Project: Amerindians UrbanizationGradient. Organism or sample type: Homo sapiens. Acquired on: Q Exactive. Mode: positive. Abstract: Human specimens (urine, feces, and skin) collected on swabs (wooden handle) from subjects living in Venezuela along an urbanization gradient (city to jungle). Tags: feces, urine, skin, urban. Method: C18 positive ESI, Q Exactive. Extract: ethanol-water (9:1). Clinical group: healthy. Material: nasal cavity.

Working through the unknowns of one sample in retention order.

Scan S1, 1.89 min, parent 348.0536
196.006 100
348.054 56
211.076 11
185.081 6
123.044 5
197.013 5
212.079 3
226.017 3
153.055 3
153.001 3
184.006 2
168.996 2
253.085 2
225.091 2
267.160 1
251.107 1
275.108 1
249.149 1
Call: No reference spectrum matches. Tentative formulas, best first: C16H14NO6S+, score 0.86. Top candidate: [M+H]+ of C16H13NO6S. If C16H14NO6S+: fragments: 211.076 C14H11O2+, 196.006 C8H6NO3S+, 123.044 C7H7O2+.

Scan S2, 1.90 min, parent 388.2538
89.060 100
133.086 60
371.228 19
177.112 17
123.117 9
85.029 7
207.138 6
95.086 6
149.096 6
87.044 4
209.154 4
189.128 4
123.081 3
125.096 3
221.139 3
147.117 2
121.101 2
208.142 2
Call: [M+NH4]+ of C16H34O9, probably Octaethylene glycol, OCCOCCOCCOCCOCCOCCOCCOCCO. Likely class: Organooxygen compounds. Confidence 0.73.
Structure candidates for C16H34O9 [M+NH4]+, most likely first: 73% Octaethylene glycol, OCCOCCOCCOCCOCCOCCOCCOCCO; 27% something else
Peak formulas, by exact mass: 85.029 C4H5O2+; 87.044 C4H7O2+; 89.060 C4H9O2+ (piece *CCOCCO); 95.086 C7H11+; 123.117 C9H15+; 149.096 C10H13O+; 177.112 C8H17O4+ (piece *CCOCCOCCOCCO); 207.138 C13H19O2+; 209.154 C13H21O2+; 371.228 C16H35O9+

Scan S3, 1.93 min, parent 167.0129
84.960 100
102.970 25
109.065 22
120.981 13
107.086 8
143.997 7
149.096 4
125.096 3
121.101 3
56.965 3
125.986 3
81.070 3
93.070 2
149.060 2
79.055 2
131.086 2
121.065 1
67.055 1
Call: Likely calcium adduct ion: CaC5H7N2O2+. Confidence 0.54.

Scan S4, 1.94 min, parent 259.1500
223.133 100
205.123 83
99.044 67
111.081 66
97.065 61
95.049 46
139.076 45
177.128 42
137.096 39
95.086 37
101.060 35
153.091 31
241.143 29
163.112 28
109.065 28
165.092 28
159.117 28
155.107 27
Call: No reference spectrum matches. No formula scored well. By mass alone: 159.117 C12H15+, 95.086 C7H11+.

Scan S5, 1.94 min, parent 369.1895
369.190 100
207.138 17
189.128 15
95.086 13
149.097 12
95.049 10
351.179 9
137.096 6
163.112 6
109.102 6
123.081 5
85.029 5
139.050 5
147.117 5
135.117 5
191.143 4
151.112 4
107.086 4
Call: Ion formula probably C19H29O7+. A better scan would help confirm this. Confidence 0.85.
Peak formulas, by exact mass: 85.029 C4H5O2+; 95.049 C6H7O+; 95.086 C7H11+; 107.086 C8H11+; 109.102 C8H13+; 135.117 C10H15+; 137.096 C9H13O+; 147.117 C11H15+; 149.097 C10H13O+; 151.112 C10H15O+; 163.112 C11H15O+; 189.128 C13H17O+; 191.143 C13H19O+; 207.138 C13H19O2+; 351.179 C19H27O6+; 369.190 C19H29O7+ precursor

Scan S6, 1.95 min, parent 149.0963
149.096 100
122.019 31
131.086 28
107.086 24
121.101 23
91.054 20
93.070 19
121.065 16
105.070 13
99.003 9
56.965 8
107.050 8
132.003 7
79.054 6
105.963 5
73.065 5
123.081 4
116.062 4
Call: Ion formula C10H13O+; adduct and structure open. Confidence 1.00.
Peak formulas, by exact mass: 73.065 C4H9O+; 79.054 C6H7+; 91.054 C7H7+; 93.070 C7H9+; 105.070 C8H9+; 107.050 C7H7O+; 107.086 C8H11+; 116.062 C9H8+•; 121.065 C8H9O+; 131.086 C10H11+; 149.096 C10H13O+ precursor

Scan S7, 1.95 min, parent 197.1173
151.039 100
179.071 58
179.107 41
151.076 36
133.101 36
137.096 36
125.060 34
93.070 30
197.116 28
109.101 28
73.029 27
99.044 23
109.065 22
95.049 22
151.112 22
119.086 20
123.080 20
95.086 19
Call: Ion formula C11H17O3+; adduct and structure open. Confidence 1.00.
Peak formulas, by exact mass: 73.029 C3H5O2+; 93.070 C7H9+; 95.049 C6H7O+; 95.086 C7H11+; 99.044 C5H7O2+; 109.065 C7H9O+; 109.101 C8H13+; 119.086 C9H11+; 125.060 C7H9O2+; 137.096 C9H13O+; 151.076 C9H11O2+; 151.112 C10H15O+; 179.107 C11H15O2+; 197.116 C11H17O3+ precursor

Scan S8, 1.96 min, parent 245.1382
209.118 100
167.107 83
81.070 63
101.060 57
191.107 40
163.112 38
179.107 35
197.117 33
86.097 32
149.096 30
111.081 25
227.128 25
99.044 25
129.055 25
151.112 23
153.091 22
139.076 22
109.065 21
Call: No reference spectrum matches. No formula scored well. Precursor loses H2O to 227.128, 2 H2O to 209.118, 3 H2O to 191.107. By mass alone: 129.055 C6H9O3+, 111.081 C7H11O+, 101.060 C5H9O2+, 99.044 C5H7O2+, 86.097 C5H12N+, 81.070 C6H9+. Commonly read as 86.097 (leucine or isoleucine immonium), though other structures fit.

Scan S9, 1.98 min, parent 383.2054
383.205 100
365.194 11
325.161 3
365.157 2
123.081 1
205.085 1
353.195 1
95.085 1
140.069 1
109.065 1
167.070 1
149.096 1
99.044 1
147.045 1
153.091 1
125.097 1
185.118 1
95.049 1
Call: Ion formula probably C18H32NaO7+. A better scan would help confirm this. Confidence 0.53.
Peak formulas, by exact mass: 95.049 C6H7O+; 95.085 C7H11+; 99.044 C5H7O2+; 109.065 C7H9O+; 147.045 C9H7O2+; 149.096 C10H13O+; 153.091 C9H13O2+; 167.070 C9H11O3+; 185.118 C10H17O3+; 325.161 C15H26NaO6+; 353.195 C17H30NaO6+; 365.194 C18H30NaO6+; 383.205 C18H32NaO7+ precursor

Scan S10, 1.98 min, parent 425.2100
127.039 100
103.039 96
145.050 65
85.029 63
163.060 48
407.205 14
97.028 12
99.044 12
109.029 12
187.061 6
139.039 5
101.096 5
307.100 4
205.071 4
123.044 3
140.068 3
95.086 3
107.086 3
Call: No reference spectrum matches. Tentative formulas, best first: C22H34O6P+, score 0.28; C21H33N2O5S+, score 0.10. By mass alone: 127.039 C6H7O3+, 109.029 C6H5O2+, 103.039 C4H7O3+, 99.044 C5H7O2+, 97.028 C5H5O2+, 85.029 C4H5O2+.

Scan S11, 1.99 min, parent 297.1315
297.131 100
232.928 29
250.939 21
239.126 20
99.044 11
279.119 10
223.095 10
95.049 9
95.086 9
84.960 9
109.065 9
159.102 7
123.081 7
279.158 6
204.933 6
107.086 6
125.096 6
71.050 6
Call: Ion formula probably C13H22NaO6+. Confidence 0.63.
Peak formulas, by exact mass: 71.050 C4H7O+; 95.049 C6H7O+; 95.086 C7H11+; 99.044 C5H7O2+; 107.086 C8H11+; 109.065 C7H9O+; 159.102 C8H15O3+; 223.095 C10H16NaO4+; 239.126 C11H20NaO4+; 297.131 C13H22NaO6+ precursor

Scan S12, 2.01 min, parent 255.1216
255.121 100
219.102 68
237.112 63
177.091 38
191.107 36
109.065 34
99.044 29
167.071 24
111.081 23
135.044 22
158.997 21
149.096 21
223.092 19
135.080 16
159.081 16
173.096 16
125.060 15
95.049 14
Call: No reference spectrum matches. Tentative formulas, best first: C13H19O5+, score 0.89. Top candidate: [M+H]+ of C13H18O5. If C13H19O5+: fragment formulas: 237.112 C13H17O4+, 219.102 C13H15O3+, 191.107 C12H15O2+, 177.091 C11H13O2+, 173.096 C12H13O+, 167.071 C9H11O3+, 159.081 C11H11O+, 149.096 C10H13O+, 135.080 C9H11O+, 135.044 C8H7O2+, 125.060 C7H9O2+, 111.081 C7H11O+, 109.065 C7H9O+, 99.044 C5H7O2+, 95.049 C6H7O+. Precursor loses H2O to 237.112, C6H10O4 to 109.065.

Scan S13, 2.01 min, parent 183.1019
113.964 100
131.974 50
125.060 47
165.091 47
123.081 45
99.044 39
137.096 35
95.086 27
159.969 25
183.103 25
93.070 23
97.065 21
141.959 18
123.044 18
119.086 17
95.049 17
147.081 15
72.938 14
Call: C10H15O3+; most likely C10H14O3 as [M+H]+. No structure assigned. Confidence 0.79.
Peak formulas, by exact mass: 93.070 C7H9+; 95.049 C6H7O+; 95.086 C7H11+; 97.065 C6H9O+; 99.044 C5H7O2+; 119.086 C9H11+; 123.044 C7H7O2+; 125.060 C7H9O2+; 137.096 C9H13O+; 147.081 C10H11O+; 165.091 C10H13O2+; 183.103 C10H15O3+ precursor

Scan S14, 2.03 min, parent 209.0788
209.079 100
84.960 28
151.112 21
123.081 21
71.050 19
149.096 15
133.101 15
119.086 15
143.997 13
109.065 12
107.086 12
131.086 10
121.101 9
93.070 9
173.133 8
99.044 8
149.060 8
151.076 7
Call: Ion formula probably C9H14NaO4+. Confidence 0.56.
Peak formulas, by exact mass: 71.050 C4H7O+; 93.070 C7H9+; 99.044 C5H7O2+; 107.086 C8H11+; 109.065 C7H9O+; 149.060 C9H9O2+; 151.076 C9H11O2+; 209.079 C9H14NaO4+ precursor

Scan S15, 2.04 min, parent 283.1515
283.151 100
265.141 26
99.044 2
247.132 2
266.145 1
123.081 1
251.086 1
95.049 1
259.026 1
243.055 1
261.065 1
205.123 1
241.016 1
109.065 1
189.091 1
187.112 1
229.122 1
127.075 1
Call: C13H24NaO5+; most likely C13H24O5 as [M+Na]+. No structure assigned. Confidence 0.78.
Peak formulas, by exact mass: 95.049 C6H7O+; 99.044 C5H7O2+; 265.141 C13H22NaO4+; 283.151 C13H24NaO5+ precursor

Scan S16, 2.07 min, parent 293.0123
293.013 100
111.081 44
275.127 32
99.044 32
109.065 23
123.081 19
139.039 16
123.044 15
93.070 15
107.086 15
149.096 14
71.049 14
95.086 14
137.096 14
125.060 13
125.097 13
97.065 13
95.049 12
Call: Ion formula probably C9H10N4NaO2S2+. Another ion of the same compound would help confirm this.

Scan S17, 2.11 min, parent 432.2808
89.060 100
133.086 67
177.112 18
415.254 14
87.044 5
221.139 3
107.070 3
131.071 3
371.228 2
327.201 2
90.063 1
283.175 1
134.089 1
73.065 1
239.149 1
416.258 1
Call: [M+NH4]+ of C18H38O10, probably Nonaethylene glycol, OCCOCCOCCOCCOCCOCCOCCOCCOCCO. Likely class: Organooxygen compounds. Confidence 0.88.
Structure candidates for C18H38O10 [M+NH4]+, most likely first: 88% Nonaethylene glycol, OCCOCCOCCOCCOCCOCCOCCOCCOCCO; 12% something else
Peak formulas, by exact mass: 87.044 C4H7O2+; 89.060 C4H9O2+ (piece *CCOCCO); 177.112 C8H17O4+ (piece *CCOCCOCCOCCO); 415.254 C18H39O10+

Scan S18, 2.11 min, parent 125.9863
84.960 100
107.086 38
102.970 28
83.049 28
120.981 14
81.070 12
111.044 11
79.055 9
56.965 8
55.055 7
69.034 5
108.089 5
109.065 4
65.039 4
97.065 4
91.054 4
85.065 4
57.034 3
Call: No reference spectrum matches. No formula scored well.

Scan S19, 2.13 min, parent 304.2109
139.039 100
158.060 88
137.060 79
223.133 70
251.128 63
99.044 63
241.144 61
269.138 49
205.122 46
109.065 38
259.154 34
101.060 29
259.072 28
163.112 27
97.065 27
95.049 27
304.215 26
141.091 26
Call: Ion formula probably C15H30NO5+. Another ion of the same compound would help confirm this. Confidence 0.73.
Peak formulas, by exact mass: 95.049 C6H7O+; 97.065 C6H9O+; 99.044 C5H7O2+; 101.060 C5H9O2+; 109.065 C7H9O+; 137.060 C8H9O2+; 139.039 C7H7O3+; 141.091 C8H13O2+; 163.112 C11H15O+; 205.122 C13H17O2+; 223.133 C13H19O3+; 241.144 C13H21O4+; 259.154 C13H23O5+; 304.215 C15H30NO5+ precursor

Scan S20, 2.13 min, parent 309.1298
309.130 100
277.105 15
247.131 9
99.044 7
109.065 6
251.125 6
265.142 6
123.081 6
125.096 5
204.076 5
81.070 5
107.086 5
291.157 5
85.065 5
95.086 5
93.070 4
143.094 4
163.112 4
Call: C14H22NaO6+; most likely C14H22O6 as [M+Na]+. No structure assigned. A better scan would help confirm this. Confidence 0.82.
Structure candidates for C14H22O6 [M+Na]+, most likely first: 42% COc1cc(CCCO)cc(OC)c1OC(CO)CO; 58% something else
Peak formulas, by exact mass: 81.070 C6H9+; 85.065 C5H9O+; 93.070 C7H9+; 95.086 C7H11+; 99.044 C5H7O2+; 107.086 C8H11+; 109.065 C7H9O+; 163.112 C11H15O+; 204.076 C10H13NaO3+•; 247.131 C13H20NaO3+; 251.125 C12H20NaO4+; 265.142 C13H22NaO4+; 277.105 C13H18NaO5+; 309.130 C14H22NaO6+ precursor

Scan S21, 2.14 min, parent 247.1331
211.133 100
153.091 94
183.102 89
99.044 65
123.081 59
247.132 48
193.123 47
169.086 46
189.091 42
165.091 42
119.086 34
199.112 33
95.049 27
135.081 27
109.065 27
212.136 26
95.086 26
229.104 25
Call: Ion formula C15H19O3+; adduct and structure open. Confidence 0.99.
Peak formulas, by exact mass: 95.049 C6H7O+; 95.086 C7H11+; 99.044 C5H7O2+; 109.065 C7H9O+; 119.086 C9H11+; 135.081 C9H11O+; 153.091 C9H13O2+; 165.091 C10H13O2+; 169.086 C9H13O3+; 183.102 C10H15O3+; 189.091 C12H13O2+; 193.123 C12H17O2+; 199.112 C14H15O+; 247.132 C15H19O3+ precursor

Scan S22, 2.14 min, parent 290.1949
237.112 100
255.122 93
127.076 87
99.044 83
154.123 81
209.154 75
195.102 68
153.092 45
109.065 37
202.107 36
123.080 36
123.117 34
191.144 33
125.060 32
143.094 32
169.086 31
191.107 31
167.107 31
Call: Ion formula probably C14H28NO5+. A better scan would help confirm this. Confidence 0.74.
Peak formulas, by exact mass: 99.044 C5H7O2+; 109.065 C7H9O+; 123.117 C9H15+; 125.060 C7H9O2+; 127.076 C7H11O2+; 153.092 C9H13O2+; 154.123 C9H16NO+; 191.107 C12H15O2+; 191.144 C13H19O+; 195.102 C11H15O3+; 202.107 C9H16NO4+; 209.154 C13H21O2+

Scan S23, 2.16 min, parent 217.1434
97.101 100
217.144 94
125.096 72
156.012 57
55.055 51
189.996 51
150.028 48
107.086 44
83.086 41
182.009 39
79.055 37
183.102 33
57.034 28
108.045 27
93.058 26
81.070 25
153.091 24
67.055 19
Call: Tentatively the lipid MG 8:1 (C11H20O4, [M+H]+). Confidence 0.54.
Peak formulas, by exact mass: 55.055 C4H7+; 57.034 C3H5O+; 67.055 C5H7+; 79.055 C6H7+; 81.070 C6H9+; 83.086 C6H11+; 97.101 C7H13+; 107.086 C8H11+; 153.091 C9H13O2+; 183.102 C10H15O3+; 217.144 C11H21O4+ precursor

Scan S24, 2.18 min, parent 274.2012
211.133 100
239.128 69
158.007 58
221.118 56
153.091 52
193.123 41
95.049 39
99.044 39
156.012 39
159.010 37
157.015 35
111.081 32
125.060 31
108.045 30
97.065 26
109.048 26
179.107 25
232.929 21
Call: C14H28NO4+; most likely C14H27NO4 as [M+H]+. No structure assigned. A better scan would help confirm this. Confidence 0.76.
Peak formulas, by exact mass: 95.049 C6H7O+; 97.065 C6H9O+; 99.044 C5H7O2+; 108.045 C6H6NO+; 111.081 C7H11O+; 125.060 C7H9O2+; 179.107 C11H15O2+; 193.123 C12H17O2+; 211.133 C12H19O3+

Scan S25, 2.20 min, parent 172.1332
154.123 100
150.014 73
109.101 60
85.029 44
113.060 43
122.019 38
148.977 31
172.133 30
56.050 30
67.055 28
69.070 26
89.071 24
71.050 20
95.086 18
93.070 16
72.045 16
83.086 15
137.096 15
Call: C9H18NO2+; most likely C9H17NO2 as [M+H]+. No structure assigned. Confidence 0.78.
Peak formulas, by exact mass: 56.050 C3H6N+; 67.055 C5H7+; 69.070 C5H9+; 71.050 C4H7O+; 72.045 C3H6NO+; 83.086 C6H11+; 85.029 C4H5O2+; 93.070 C7H9+; 95.086 C7H11+; 109.101 C8H13+; 113.060 C6H9O2+; 137.096 C9H13O+; 154.123 C9H16NO+; 172.133 C9H18NO2+ precursor
